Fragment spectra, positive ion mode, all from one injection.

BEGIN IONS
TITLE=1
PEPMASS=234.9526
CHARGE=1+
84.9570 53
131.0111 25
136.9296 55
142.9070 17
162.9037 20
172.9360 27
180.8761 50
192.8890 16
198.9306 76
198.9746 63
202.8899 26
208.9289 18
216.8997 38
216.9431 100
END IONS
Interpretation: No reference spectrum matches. No confident formula. Mass differences fit HCl to 198.9746, 2 H2O to 198.9306. RT 1333 s.

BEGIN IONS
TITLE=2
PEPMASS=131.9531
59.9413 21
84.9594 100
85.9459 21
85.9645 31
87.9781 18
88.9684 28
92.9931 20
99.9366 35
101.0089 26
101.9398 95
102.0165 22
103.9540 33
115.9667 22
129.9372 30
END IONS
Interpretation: Reads as inorganic or metal-containing ion. Estimated probability 0.80. RT 1335 s.

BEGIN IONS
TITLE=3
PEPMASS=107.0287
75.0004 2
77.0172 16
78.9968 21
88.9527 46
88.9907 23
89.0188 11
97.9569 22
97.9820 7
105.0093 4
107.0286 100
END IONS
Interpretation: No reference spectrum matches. No confident formula. Mass differences fit H2O to 89.0188, C2H4 to 78.9968, CH2O to 77.0172. RT 1335 s.

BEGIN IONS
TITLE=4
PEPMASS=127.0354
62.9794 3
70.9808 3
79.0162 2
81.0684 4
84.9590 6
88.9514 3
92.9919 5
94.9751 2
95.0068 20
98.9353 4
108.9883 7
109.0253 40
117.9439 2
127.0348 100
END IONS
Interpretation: Probably not a sample metabolite as such: magnesium adduct ion, MgC3H7N2O2+. This scan alone may not settle the call. Estimated probability 0.63. RT 1336 s.

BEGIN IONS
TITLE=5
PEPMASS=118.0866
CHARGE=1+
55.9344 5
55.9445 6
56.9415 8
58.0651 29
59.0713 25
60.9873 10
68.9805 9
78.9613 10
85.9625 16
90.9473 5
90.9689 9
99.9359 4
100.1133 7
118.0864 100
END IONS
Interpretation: Composition C5H12NO2+; not identified further. RT 1336 s.

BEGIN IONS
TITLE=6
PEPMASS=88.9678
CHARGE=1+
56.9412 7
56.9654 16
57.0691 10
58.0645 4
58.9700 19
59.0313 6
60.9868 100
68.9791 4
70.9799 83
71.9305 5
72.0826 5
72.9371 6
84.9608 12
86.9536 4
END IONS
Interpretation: Reads as inorganic or metal-containing ion. Estimated probability 0.80. RT 1336 s.

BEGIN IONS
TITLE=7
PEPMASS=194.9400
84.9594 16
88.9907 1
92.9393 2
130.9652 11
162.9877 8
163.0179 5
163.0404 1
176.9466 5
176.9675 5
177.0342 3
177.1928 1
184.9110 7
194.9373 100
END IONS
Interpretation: Reads as inorganic or metal-containing ion. This scan alone may not settle the call. Estimated probability 0.78. RT 1341 s.

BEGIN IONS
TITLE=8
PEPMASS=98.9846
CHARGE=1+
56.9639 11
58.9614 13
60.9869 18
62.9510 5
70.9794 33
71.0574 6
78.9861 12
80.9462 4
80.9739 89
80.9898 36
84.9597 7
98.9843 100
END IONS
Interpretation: Reads as inorganic or metal-containing ion. Estimated probability 0.80. RT 1341 s.

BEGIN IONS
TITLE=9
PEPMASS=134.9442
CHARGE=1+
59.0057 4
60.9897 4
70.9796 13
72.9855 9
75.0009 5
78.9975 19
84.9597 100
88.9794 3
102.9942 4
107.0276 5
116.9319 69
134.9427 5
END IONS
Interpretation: Reads as inorganic or metal-containing ion. Estimated probability 0.80. RT 1341 s.

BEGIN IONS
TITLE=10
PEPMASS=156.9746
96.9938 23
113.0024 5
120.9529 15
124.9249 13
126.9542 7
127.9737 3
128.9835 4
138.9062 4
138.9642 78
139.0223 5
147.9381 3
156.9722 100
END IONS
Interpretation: Reads as inorganic or metal-containing ion. This scan alone may not settle the call. Estimated probability 0.77. RT 1342 s.

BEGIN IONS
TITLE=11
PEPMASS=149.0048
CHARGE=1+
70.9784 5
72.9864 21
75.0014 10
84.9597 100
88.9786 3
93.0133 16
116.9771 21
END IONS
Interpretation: Reads as inorganic or metal-containing ion. Estimated probability 0.80. RT 1343 s.

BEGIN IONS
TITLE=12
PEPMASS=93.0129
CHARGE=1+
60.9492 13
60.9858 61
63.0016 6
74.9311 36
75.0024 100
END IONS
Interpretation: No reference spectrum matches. No confident formula. Mass differences fit H2O to 75.0024, CH4O to 60.9858. RT 1344 s.

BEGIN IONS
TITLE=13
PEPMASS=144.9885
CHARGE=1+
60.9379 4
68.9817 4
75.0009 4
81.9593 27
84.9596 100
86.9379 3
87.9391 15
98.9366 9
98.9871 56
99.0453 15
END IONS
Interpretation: Reads as inorganic or metal-containing ion. Estimated probability 0.80. RT 1345 s.

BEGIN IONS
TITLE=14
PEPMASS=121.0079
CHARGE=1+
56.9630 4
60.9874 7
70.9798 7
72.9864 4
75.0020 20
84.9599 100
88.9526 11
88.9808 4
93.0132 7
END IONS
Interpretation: Reads as inorganic or metal-containing ion. Estimated probability 0.80. RT 1346 s.

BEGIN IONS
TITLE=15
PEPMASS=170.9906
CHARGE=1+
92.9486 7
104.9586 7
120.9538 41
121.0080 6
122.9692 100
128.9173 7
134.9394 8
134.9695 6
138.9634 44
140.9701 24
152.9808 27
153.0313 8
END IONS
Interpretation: Reads as inorganic or metal-containing ion. Estimated probability 0.80. RT 1353 s.

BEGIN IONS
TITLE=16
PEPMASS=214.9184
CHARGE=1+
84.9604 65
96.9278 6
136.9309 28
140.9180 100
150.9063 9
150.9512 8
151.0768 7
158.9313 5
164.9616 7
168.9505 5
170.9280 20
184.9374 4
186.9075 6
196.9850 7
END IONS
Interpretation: Reads as inorganic or metal-containing ion. Estimated probability 0.80. RT 1355 s.

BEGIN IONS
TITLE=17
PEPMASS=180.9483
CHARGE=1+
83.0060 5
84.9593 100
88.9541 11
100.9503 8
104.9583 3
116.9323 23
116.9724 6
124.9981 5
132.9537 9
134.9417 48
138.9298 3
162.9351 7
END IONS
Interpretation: Reads as inorganic or metal-containing ion. Estimated probability 0.80. RT 1357 s.

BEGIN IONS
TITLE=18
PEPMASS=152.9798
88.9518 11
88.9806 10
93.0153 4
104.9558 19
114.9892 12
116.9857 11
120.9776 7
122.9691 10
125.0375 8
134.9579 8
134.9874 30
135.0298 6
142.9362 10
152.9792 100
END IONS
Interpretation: Reads as inorganic or metal-containing ion. This scan alone may not settle the call. Estimated probability 0.77. RT 1358 s.

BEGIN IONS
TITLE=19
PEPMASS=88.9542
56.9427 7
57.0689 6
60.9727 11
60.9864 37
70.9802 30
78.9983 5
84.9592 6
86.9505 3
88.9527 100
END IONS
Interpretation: Reads as inorganic or metal-containing ion. Estimated probability 0.80. RT 1364 s.

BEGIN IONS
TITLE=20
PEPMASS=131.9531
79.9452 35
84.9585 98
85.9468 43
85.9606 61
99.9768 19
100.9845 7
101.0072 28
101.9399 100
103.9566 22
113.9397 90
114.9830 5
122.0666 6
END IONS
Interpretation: Reads as inorganic or metal-containing ion. Estimated probability 0.80. RT 1365 s.

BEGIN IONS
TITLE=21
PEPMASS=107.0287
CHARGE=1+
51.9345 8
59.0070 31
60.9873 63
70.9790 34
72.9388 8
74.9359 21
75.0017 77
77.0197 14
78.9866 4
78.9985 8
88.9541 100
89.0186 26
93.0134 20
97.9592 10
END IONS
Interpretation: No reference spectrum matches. No confident formula. Mass differences fit H2O to 89.0186, CH4O to 75.0017, C2H6O to 60.9873. RT 1366 s.

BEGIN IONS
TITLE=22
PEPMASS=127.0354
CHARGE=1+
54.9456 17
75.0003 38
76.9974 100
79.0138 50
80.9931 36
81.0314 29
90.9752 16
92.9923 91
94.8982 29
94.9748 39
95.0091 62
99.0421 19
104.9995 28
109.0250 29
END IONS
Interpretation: Probably not a sample metabolite as such: magnesium adduct ion, MgC3H7N2O2+. Estimated probability 0.71. RT 1367 s.

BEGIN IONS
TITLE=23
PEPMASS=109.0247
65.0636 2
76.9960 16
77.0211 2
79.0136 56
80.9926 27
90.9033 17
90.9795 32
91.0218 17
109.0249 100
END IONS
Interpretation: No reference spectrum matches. No confident formula. Mass differences fit C2H4 to 80.9926, CH2O to 79.0136. RT 1369 s.

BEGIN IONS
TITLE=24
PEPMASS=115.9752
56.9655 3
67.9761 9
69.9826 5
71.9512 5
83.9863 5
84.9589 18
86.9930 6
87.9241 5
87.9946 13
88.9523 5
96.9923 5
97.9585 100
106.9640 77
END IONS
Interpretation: Reads as inorganic or metal-containing ion. Estimated probability 0.80. RT 1370 s.

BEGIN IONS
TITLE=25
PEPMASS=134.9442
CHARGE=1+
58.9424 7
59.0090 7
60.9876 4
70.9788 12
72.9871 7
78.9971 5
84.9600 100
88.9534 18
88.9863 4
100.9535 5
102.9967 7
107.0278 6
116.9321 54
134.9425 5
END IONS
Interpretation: Reads as inorganic or metal-containing ion. Estimated probability 0.80. RT 1371 s.

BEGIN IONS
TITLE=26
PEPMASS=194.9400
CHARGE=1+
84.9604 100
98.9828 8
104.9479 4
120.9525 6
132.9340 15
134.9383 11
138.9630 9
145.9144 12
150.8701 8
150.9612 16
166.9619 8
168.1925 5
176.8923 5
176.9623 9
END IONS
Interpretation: Reads as inorganic or metal-containing ion. Estimated probability 0.80. RT 1374 s.

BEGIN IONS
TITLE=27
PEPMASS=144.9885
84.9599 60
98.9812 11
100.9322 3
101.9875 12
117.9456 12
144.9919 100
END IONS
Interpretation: Reads as inorganic or metal-containing ion. Estimated probability 0.80. RT 1377 s.

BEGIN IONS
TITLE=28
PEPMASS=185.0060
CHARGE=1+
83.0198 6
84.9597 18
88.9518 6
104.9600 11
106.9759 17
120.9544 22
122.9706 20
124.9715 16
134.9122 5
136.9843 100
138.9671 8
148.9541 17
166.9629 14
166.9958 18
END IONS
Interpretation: Reads as inorganic or metal-containing ion. Estimated probability 0.80. RT 1378 s.

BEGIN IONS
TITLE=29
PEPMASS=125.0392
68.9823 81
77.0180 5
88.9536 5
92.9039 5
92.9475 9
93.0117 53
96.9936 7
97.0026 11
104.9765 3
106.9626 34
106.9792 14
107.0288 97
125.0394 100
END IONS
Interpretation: Probably not a sample metabolite as such: aluminium adduct ion, AlC2H10O4+. Estimated probability 0.56. RT 1379 s.

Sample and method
Species: Mus musculus
Instrument: 6545 Q-TOF LC/MS
Sample: treatment: ARDS, engineered EVs (IL10); material: bronchoalveolar lavage fluid; health: ARDS; latitude and longitude as deposited: 40.00 N, 83.02 W; extract: chloroform-methanol-water (1:3:1)
Project: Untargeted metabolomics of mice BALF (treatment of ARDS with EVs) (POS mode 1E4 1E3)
Keywords: BALF, Mouse, ARDS, lung inflammation, Extracellular vesicles
